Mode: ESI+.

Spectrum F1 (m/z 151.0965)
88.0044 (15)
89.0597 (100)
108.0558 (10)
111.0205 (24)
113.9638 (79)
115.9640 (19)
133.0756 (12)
[M+H]+ of C6H14O4, probably Triethylene glycol, OCCOCCOCCO. Some main peaks are unassigned, so the spectrum may be mixed. Retention time: 306 s.

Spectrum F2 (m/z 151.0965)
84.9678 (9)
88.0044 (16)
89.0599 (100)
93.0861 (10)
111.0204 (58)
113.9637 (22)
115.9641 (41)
[M+H]+ of C6H14O4, probably Triethylene glycol, OCCOCCOCCO. Some main peaks are unassigned, so the spectrum may be mixed. Retention time: 316 s.

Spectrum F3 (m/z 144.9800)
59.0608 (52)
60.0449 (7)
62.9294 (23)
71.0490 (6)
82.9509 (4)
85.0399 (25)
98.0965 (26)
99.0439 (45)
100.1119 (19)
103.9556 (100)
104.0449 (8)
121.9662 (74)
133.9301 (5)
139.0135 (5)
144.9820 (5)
Likely inorganic or metal-containing ion. Estimated probability 0.80. Retention time: 322 s.

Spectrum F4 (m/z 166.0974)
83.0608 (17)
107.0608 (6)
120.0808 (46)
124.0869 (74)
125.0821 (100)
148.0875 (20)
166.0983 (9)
Likely formula C8H11N3O ([M+H]+, ion C8H12N3O+). Retention time: 334 s.

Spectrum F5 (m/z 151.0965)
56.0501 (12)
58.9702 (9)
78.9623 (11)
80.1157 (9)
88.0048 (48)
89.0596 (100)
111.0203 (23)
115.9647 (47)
[M+H]+ of C6H14O4, probably Triethylene glycol, OCCOCCOCCO. Some main peaks are unassigned, so the spectrum may be mixed. Retention time: 337 s.

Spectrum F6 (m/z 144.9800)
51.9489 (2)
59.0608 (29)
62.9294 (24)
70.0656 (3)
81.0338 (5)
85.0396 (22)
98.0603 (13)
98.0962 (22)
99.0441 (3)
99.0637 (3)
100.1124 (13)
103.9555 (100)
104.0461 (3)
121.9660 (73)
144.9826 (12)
Likely inorganic or metal-containing ion. A better scan would help confirm this. Estimated probability 0.76. Retention time: 346 s.

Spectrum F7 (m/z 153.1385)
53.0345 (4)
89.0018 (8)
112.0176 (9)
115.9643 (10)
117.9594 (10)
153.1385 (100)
Best ion formula, uncertain: C9H17N2+. A better scan would help confirm this. Retention time: 353 s.

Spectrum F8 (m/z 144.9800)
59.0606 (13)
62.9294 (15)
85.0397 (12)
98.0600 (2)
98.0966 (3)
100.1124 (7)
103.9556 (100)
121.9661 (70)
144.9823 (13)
Likely inorganic or metal-containing ion. Estimated probability 0.80. Retention time: 356 s.

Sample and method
Source given for the study: environmental samples
Mass spectrometer: Q Exactive
Preparation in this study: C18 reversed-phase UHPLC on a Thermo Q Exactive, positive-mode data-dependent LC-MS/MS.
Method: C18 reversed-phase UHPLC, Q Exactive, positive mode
Data set: EMP 500 Metabolomics
